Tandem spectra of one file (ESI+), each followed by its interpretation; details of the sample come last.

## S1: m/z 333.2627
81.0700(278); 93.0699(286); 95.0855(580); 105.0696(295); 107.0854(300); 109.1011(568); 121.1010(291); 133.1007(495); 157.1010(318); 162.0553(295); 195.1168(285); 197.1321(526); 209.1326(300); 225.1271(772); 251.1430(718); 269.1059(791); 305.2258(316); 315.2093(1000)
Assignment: Tentative composition C18H37O5+. This ion alone may not settle the call. Retention time: 264 s.

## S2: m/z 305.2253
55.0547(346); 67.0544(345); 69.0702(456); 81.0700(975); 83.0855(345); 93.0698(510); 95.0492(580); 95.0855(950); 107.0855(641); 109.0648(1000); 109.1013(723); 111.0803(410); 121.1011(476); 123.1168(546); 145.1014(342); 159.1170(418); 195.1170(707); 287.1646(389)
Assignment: By mass alone: 159.1170 C12H15+, 145.1014 C11H13+, 123.1168 C9H15+, 121.1011 C9H13+, 109.1013 C8H13+, 107.0855 C8H11+, 95.0855 C7H11+, 95.0492 C6H7O+, 93.0698 C7H9+, 83.0855 C6H11+, 81.0700 C6H9+, 69.0702 C5H9+, 67.0544 C5H7+, 55.0547 C4H7+. Candidate ion formulas, none certain: C15H33N2O2S+ 0.35. Retention time: 264 s.

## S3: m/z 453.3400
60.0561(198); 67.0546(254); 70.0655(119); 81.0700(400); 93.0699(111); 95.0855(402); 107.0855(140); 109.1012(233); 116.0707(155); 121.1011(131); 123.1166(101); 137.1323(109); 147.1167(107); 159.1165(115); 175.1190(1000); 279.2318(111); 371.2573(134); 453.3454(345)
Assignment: By mass alone: 159.1165 C12H15+, 147.1167 C11H15+, 137.1323 C10H17+, 123.1166 C9H15+, 121.1011 C9H13+, 116.0707 C5H10NO2+, 109.1012 C8H13+, 107.0855 C8H11+, 95.0855 C7H11+, 93.0699 C7H9+, 81.0700 C6H9+, 70.0655 C4H8N+, 67.0546 C5H7+. Retention time: 265 s.

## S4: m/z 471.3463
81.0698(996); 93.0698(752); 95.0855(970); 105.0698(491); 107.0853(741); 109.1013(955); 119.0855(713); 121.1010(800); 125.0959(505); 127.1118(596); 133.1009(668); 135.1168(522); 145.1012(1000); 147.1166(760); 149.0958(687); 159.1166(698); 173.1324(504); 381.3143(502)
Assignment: By mass alone: 173.1324 C13H17+, 159.1166 C12H15+, 149.0958 C10H13O+, 147.1166 C11H15+, 145.1012 C11H13+, 135.1168 C10H15+, 133.1009 C10H13+, 127.1118 C8H15O+, 125.0959 C8H13O+, 121.1010 C9H13+, 119.0855 C9H11+, 109.1013 C8H13+, 107.0853 C8H11+, 105.0698 C8H9+, 95.0855 C7H11+, 93.0698 C7H9+, 81.0698 C6H9+. Retention time: 266 s.

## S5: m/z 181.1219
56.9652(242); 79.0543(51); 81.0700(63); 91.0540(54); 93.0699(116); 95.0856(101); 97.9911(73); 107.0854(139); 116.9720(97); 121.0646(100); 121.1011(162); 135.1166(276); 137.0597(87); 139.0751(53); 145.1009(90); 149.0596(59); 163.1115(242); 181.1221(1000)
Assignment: Mass differences fit H2O to 163.1115, 2 H2O to 145.1009, CH2O2 to 135.1166, C2H4O2 to 121.1011. By mass alone: 163.1115 C11H15O+, 135.1166 C10H15+, 121.1011 C9H13+, 121.0646 C8H9O+, 107.0854 C8H11+, 95.0856 C7H11+, 93.0699 C7H9+, 91.0540 C7H7+, 81.0700 C6H9+, 79.0543 C6H7+. Retention time: 267 s.

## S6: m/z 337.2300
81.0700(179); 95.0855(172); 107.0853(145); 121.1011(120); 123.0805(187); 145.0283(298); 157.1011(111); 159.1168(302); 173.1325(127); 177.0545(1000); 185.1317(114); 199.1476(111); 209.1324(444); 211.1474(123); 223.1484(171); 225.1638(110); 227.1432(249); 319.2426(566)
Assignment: By mass alone: 173.1325 C13H17+, 159.1168 C12H15+, 123.0805 C8H11O+, 121.1011 C9H13+, 107.0853 C8H11+, 95.0855 C7H11+, 81.0700 C6H9+. Retention time: 269 s.

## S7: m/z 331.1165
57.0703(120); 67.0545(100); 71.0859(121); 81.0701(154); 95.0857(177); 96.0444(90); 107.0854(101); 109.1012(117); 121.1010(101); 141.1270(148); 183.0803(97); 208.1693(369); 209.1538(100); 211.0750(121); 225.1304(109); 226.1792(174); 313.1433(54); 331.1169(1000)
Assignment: By mass alone: 141.1270 C9H17O+, 121.1010 C9H13+, 109.1012 C8H13+, 107.0854 C8H11+, 96.0444 C5H6NO+, 95.0857 C7H11+, 81.0701 C6H9+, 71.0859 C5H11+, 67.0545 C5H7+, 57.0703 C4H9+. Retention time: 270 s.

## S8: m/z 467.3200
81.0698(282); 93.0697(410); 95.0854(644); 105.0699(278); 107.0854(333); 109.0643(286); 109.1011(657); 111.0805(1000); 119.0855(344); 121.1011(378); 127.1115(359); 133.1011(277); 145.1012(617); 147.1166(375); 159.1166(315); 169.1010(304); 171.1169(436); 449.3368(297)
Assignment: By mass alone: 171.1169 C13H15+, 169.1010 C13H13+, 159.1166 C12H15+, 147.1166 C11H15+, 145.1012 C11H13+, 133.1011 C10H13+, 127.1115 C8H15O+, 121.1011 C9H13+, 119.0855 C9H11+, 111.0805 C7H11O+, 109.1011 C8H13+, 107.0854 C8H11+, 105.0699 C8H9+, 95.0854 C7H11+, 93.0697 C7H9+, 81.0698 C6H9+. Retention time: 270 s.

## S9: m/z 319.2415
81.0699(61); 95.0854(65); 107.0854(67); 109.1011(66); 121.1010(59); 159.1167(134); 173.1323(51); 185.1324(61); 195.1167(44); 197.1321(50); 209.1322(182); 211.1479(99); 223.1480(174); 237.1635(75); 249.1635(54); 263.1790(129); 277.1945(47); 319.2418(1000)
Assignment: Tentative composition C24H31+. Retention time: 271 s.
Annotated peaks: 81.0699 C6H9+; 95.0854 C7H11+; 107.0854 C8H11+; 109.1011 C8H13+; 121.1010 C9H13+ (loss of C15H18); 159.1167 C12H15+ (loss of C12H16); 173.1323 C13H17+ (loss of C11H14); 185.1324 C14H17+ (loss of C10H14); 195.1167 C15H15+ (loss of C9H16); 197.1321 C15H17+ (loss of C9H14); 209.1322 C16H17+ (loss of C8H14); 211.1479 C16H19+ (loss of C8H12); 223.1480 C17H19+ (loss of C7H12); 237.1635 C18H21+ (loss of C6H10); 249.1635 C19H21+ (loss of C5H10); 263.1790 C20H23+ (loss of C4H8); 277.1945 C21H25+ (loss of C3H6); 319.2418 C24H31+ (precursor)

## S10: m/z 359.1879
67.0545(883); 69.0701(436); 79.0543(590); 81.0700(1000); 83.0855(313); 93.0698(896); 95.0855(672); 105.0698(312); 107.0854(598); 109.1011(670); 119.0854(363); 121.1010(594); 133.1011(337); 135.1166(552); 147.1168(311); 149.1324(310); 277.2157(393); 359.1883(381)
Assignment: By mass alone: 149.1324 C11H17+, 147.1168 C11H15+, 135.1166 C10H15+, 133.1011 C10H13+, 121.1010 C9H13+, 119.0854 C9H11+, 109.1011 C8H13+, 107.0854 C8H11+, 105.0698 C8H9+, 95.0855 C7H11+, 93.0698 C7H9+, 83.0855 C6H11+, 81.0700 C6H9+, 79.0543 C6H7+, 69.0701 C5H9+, 67.0545 C5H7+. Candidate ion formulas, none certain: C18H31O5S+ 0.42; C21H28ClN2O+ 0.16. Retention time: 271 s.

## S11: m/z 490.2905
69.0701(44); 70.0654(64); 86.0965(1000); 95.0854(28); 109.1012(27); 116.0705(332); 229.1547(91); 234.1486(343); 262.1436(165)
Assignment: Tentative composition C26H40N3O6+. Class: Carboxylic acids and derivatives. Retention time: 273 s.
Annotated peaks: 69.0701 C5H9+; 70.0654 C4H8N+; 86.0965 C5H12N+; 116.0705 C5H10NO2+; 229.1547 C11H21N2O3+; 234.1486 C14H20NO2+; 262.1436 C15H20NO3+

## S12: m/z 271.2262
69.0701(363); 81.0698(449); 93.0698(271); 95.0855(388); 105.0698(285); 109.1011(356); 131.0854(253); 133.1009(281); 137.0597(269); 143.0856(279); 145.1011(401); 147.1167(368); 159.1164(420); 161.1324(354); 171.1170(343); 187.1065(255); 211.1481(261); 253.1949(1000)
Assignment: The ion is C16H31O3+. A better scan would help confirm this. Retention time: 274 s.
Annotated peaks: 69.0701 C5H9+; 81.0698 C6H9+ (loss of C10H22O3); 93.0698 C7H9+ (loss of C9H22O3); 95.0855 C7H11+ (loss of C9H20O3); 105.0698 C8H9+ (loss of C8H22O3); 109.1011 C8H13+ (loss of C8H18O3); 131.0854 C10H11+ (loss of C6H20O3); 133.1009 C10H13+ (loss of C6H18O3); 145.1011 C11H13+ (loss of C5H18O3); 147.1167 C11H15+ (loss of C5H16O3)

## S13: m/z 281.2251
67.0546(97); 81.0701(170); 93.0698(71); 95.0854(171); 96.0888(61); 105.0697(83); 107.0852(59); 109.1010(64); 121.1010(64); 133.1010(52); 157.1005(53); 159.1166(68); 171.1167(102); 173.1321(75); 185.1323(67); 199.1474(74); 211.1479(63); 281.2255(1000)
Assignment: Tentative composition C21H29+. Retention time: 275 s.
Annotated peaks: 67.0546 C5H7+; 81.0701 C6H9+; 93.0698 C7H9+ (loss of C14H20); 95.0854 C7H11+ (loss of C14H18); 105.0697 C8H9+ (loss of C13H20); 107.0852 C8H11+ (loss of C13H18); 109.1010 C8H13+ (loss of C13H16); 121.1010 C9H13+ (loss of C12H16); 133.1010 C10H13+ (loss of C11H16); 157.1005 C12H13+ (loss of C9H16); 159.1166 C12H15+ (loss of C9H14); 171.1167 C13H15+ (loss of C8H14); 173.1321 C13H17+ (loss of C8H12); 185.1323 C14H17+ (loss of C7H12); 199.1474 C15H19+ (loss of C6H10); 211.1479 C16H19+ (loss of C5H10); 281.2255 C21H29+ (precursor)

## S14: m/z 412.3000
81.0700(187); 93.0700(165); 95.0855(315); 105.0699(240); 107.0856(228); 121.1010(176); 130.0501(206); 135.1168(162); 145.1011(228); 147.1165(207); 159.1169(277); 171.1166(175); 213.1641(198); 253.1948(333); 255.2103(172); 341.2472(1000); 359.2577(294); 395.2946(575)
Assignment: By mass alone: 171.1166 C13H15+, 159.1169 C12H15+, 147.1165 C11H15+, 145.1011 C11H13+, 135.1168 C10H15+, 130.0501 C5H8NO3+, 121.1010 C9H13+, 107.0856 C8H11+, 105.0699 C8H9+, 95.0855 C7H11+, 93.0700 C7H9+, 81.0700 C6H9+. Retention time: 275 s.

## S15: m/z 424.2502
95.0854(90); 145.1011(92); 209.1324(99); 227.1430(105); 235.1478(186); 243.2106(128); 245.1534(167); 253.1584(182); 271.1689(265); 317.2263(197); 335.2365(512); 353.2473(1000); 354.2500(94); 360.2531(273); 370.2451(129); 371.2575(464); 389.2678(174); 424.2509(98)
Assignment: Tentative composition C23H38NO4S+. A better scan would help confirm this. Some main peaks are unassigned, so the spectrum may be mixed. Retention time: 276 s.

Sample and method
Sample origin: Homo sapiens
Mass spectrometer: Q Exactive
Preparation in this study: Fecal samples resuspended in 5 or 50 percent ACN or MeOH; Q Exactive LC-MS/MS.
Material: feces
Extract: 5% acetonitrile
Data set: Fecal characterization test dataset
Keywords: feces
Repository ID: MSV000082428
